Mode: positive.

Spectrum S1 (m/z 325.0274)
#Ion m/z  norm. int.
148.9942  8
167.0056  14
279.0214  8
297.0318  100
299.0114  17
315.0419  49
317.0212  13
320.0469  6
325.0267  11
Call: Likely calcium adduct ion: CaC9H17O8S+. Retention 4.0 min.

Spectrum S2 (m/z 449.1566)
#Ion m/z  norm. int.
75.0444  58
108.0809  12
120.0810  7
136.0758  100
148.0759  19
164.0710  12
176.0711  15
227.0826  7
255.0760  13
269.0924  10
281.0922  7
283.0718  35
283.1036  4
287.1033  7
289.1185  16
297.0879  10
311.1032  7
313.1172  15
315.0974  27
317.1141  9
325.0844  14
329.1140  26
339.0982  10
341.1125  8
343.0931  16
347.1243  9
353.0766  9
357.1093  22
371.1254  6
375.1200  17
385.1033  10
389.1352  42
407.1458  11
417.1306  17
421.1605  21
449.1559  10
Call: Losses from the precursor: CO to 421.1605, CH4O to 417.1306, C2H2O to 407.1458, C2H4O2 to 389.1352. Formula candidates: C21H25N2O9+ (96% of fragment height). The first would be C21H24N2O9 as [M+H]+. Under C21H25N2O9+: main product ions: 421.1605 C20H25N2O8+, 417.1306 C20H21N2O8+, 407.1458 C19H23N2O8+, 389.1352 C19H21N2O7+, 385.1033 C19H17N2O7+, 375.1200 C18H19N2O7+, 371.1254 C19H19N2O6+, 357.1093 C18H17N2O6+, 353.0766 C18H13N2O6+, 347.1243 C17H19N2O6+, 343.0931 C17H15N2O6+, 341.1125 C18H17N2O5+, 339.0982 C18H15N2O5+, 329.1140 C17H17N2O5+, 317.1141 C16H17N2O5+, 315.0974 C16H15N2O5+, 311.1032 C17H15N2O4+, 297.0879 C16H13N2O4+, 289.1185 C15H17N2O4+, 287.1033 C15H15N2O4+, 283.1036 C10H19O9+, 283.0718 C15H11N2O4+, 281.0922 C16H13N2O3+, 269.0924 C15H13N2O3+, 255.0760 C14H11N2O3+, 227.0826 C13H11N2O2+, 176.0711 C10H10NO2+, 164.0710 C9H10NO2+, 148.0759 C9H10NO+, 136.0758 C8H10NO+, 120.0810 C8H10N+, 108.0809 C7H10N+, 75.0444 C3H7O2+. Retention 4.0 min.

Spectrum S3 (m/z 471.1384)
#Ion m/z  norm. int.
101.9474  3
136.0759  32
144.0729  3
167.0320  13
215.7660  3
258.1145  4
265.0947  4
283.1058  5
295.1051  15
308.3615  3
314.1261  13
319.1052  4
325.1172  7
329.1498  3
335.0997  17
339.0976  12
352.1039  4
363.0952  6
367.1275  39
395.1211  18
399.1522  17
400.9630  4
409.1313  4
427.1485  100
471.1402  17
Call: Losses from the precursor: CO2 to 427.1485, C6H8O6 to 295.1051. Fragments with one fitting formula: 136.0759 C8H10NO+. Commonly read as 136.0759 (tyrosine immonium), though other structures fit. Formula candidates: C21H24N2NaO9+ (95% of fragment height). Retention 4.0 min.

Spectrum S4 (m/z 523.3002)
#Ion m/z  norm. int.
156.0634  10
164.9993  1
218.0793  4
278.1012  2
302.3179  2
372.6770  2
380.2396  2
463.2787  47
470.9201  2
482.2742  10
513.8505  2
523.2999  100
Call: Losses from the precursor: C2H4O2 to 463.2787. Formula candidates: C25H44N2NaO8+ (74% of fragment height). Retention 4.0 min.

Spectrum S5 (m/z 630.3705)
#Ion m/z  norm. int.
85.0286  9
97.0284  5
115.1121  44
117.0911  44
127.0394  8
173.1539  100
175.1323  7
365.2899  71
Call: Ion formula probably C28H56NO14+. Retention 4.1 min.
Assigned peaks: 85.0286: C4H5O2+; 97.0284: C5H5O2+; 115.1121: C7H15O+; 117.0911: C6H13O2+; 127.0394: C6H7O3+; 173.1539: C10H21O2+; 175.1323: C9H19O3+; 365.2899: C19H41O6+

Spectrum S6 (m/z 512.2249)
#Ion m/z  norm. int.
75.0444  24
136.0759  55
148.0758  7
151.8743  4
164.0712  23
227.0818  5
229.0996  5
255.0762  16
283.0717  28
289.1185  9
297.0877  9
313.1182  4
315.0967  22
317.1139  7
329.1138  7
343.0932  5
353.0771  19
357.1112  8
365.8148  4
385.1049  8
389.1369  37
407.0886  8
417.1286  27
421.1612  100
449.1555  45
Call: Losses from the precursor: C3H9NO2 to 421.1612. Fragments with one fitting formula: 136.0759 C8H10NO+, 75.0444 C3H7O2+. Commonly read as 136.0759 (tyrosine immonium), though other structures fit. Retention 4.1 min.

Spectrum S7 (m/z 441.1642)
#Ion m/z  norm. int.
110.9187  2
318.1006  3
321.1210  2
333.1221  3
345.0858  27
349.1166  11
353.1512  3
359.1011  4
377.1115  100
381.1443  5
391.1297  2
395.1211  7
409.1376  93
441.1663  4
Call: Losses from the precursor: CH4O to 409.1376. Formula candidates: C21H26N2NaO7+ (93% of fragment height). The first would be C21H26N2O7 as [M+Na]+. Under C21H26N2NaO7+: assigned ions: 409.1376 C20H22N2NaO6+, 395.1211 C19H20N2NaO6+, 349.1166 C18H18N2NaO4+. Retention 4.1 min.

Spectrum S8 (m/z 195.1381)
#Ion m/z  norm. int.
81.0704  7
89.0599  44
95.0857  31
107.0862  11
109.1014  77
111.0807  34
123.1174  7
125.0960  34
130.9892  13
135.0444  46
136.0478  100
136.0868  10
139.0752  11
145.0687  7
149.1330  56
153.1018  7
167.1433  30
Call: Ion formula C12H19O2+; adduct and structure open. Retention 4.2 min.
Assigned peaks: 81.0704: C6H9+; 95.0857: C7H11+; 107.0862: C8H11+; 109.1014: C8H13+; 111.0807: C7H11O+; 123.1174: C9H15+; 125.0960: C8H13O+; 139.0752: C8H11O2+; 149.1330: C11H17+; 167.1433: C11H19O+

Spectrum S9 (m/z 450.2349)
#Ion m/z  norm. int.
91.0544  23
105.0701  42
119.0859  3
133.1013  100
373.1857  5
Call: Formula candidates: C20H36NO10+ (100% of fragment height); C21H40NO5S2+ (100% of fragment height). The first would be C20H32O10 as [M+NH4]+. Under C20H36NO10+: main product ions: 373.1857 C18H29O8+, 133.1013 C10H13+, 105.0701 C8H9+, 91.0544 C7H7+. Retention 4.2 min.

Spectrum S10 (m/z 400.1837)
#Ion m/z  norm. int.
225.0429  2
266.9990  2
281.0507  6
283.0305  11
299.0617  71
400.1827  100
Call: Likely siloxane background ion. Retention 4.3 min.

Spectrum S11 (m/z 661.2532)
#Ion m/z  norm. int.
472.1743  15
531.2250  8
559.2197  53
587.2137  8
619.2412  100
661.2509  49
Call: Losses from the precursor: C2H2O to 619.2412. Formula candidates: C33H41O14+ (91% of fragment height). Retention 4.3 min.

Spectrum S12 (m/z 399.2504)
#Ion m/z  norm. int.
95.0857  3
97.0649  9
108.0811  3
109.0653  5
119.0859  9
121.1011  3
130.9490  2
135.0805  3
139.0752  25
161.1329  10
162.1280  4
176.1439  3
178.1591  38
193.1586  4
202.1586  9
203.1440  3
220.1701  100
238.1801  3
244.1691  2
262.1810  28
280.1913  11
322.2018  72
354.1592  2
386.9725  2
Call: Fragments with one fitting formula: 161.1329 C12H17+, 119.0859 C9H11+, 97.0649 C6H9O+. Formula candidates: C20H35N2O6+ (100% of fragment height). Retention 4.4 min.

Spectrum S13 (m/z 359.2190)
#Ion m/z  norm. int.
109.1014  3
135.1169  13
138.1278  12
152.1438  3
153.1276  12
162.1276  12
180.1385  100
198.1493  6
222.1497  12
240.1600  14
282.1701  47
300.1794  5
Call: Formula candidates: C17H31N2O6+ (91% of fragment height). The first would be C17H30N2O6 as [M+H]+. Under C17H31N2O6+: assigned ions: 282.1701 C15H24NO4+, 240.1600 C13H22NO3+, 222.1497 C13H20NO2+, 198.1493 C11H20NO2+, 180.1385 C11H18NO+, 162.1276 C11H16N+, 153.1276 C10H17O+, 138.1278 C9H16N+, 135.1169 C10H15+. Retention 4.4 min.

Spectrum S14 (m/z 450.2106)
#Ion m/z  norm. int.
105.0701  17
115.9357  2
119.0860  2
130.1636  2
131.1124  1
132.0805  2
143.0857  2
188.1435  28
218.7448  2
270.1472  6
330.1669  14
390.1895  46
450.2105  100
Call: Losses from the precursor: C2H4O2 to 390.1895, C6H12O6 to 270.1472. Fragments with one fitting formula: 105.0701 C8H9+. Formula candidates: C21H33NNaO8+ (84% of fragment height). Retention 4.5 min.

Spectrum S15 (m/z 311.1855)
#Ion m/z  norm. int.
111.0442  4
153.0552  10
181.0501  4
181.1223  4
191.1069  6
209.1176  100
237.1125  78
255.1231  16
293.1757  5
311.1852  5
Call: C17H27O5+; most likely C17H26O5 as [M+H]+. No structure assigned. Retention 4.5 min.
Assigned peaks: 111.0442: C6H7O2+; 153.0552: C8H9O3+; 191.1069: C12H15O2+; 209.1176: C12H17O3+; 237.1125: C13H17O4+; 255.1231: C13H19O5+; 293.1757: C17H25O4+; 311.1852: precursor

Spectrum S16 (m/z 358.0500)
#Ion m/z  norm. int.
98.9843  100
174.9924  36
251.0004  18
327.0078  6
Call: Ion formula probably C10H24Cl3NO4P+. Class: Organic phosphoric acids and derivatives. Retention 4.6 min.
Assigned peaks: 327.0078: C9H19Cl3O4P+
Structure candidates for C10H20Cl3O4P [M+NH4]+, most likely first: CC(CCl)OP(=O)(OC(C)CCl)OC(C)CCCl (in silico): 0.06; O=P(OCCCCl)(OCCCCl)OCCCCCl (in silico): 0.05; CCC(Cl)COP(=O)(OCC(C)Cl)OCC(C)Cl (in silico): 0.05; not listed: 0.84

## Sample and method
Organism or sample type: Cucumis melo (melon)
Mass spectrometer: Q Exactive
Treatment: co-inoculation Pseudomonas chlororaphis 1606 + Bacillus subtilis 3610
Material: leaves
Time: 5 days
Title: bacterized leaves
